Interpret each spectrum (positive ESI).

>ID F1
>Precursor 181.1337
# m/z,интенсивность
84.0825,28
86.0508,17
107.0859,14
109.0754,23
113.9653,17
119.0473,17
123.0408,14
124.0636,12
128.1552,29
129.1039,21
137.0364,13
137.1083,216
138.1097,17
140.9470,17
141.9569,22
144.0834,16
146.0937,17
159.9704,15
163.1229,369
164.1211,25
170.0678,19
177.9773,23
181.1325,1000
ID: C10H17N2O+; most likely C10H16N2O as [M+H]+. No structure assigned. A better scan would help confirm this. Estimated probability 0.74. Retention time: 2.2 min.
Peaks: m/z 181.1325 C10H17N2O+ (precursor); m/z 163.1229 C10H15N2+ (H2O lost); m/z 109.0754 C6H9N2+ (C4H8O lost)

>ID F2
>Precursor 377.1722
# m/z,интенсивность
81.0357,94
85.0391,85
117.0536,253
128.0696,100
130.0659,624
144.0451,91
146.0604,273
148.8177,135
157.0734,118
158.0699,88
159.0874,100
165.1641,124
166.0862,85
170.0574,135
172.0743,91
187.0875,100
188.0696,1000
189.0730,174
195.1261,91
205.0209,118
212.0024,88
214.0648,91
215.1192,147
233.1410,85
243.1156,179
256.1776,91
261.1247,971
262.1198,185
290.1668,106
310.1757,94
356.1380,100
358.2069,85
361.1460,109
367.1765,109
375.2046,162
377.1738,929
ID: Neutral losses: C6H10O5 to 215.1192. Small ions: 165.1641 C12H21+, 85.0391 C3H5N2O+. Formula: undetermined. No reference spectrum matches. Retention time: 2.2 min.

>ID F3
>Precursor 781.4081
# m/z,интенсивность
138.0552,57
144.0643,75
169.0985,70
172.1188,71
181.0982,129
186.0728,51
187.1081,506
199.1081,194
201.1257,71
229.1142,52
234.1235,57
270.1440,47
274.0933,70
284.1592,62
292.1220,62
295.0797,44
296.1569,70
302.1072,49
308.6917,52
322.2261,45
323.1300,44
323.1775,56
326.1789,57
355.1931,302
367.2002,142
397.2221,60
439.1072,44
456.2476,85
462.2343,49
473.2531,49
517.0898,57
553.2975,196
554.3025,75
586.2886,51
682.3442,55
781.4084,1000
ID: Small ions: 172.1188 C6H14N5O+, 138.0552 C7H8NO2+. Formula: undetermined. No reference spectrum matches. Retention time: 2.3 min.

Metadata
Organism or sample type: Homo sapiens
Instrument: maXis impact HD
Preparation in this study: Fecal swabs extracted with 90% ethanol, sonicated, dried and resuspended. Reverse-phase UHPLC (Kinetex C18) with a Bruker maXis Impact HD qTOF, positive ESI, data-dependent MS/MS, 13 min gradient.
Material: stool (fecal swab)
Extract: 90% ethanol-water
Method: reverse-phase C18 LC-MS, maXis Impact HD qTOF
Study: American Gut Phase 1 - Metabolomics
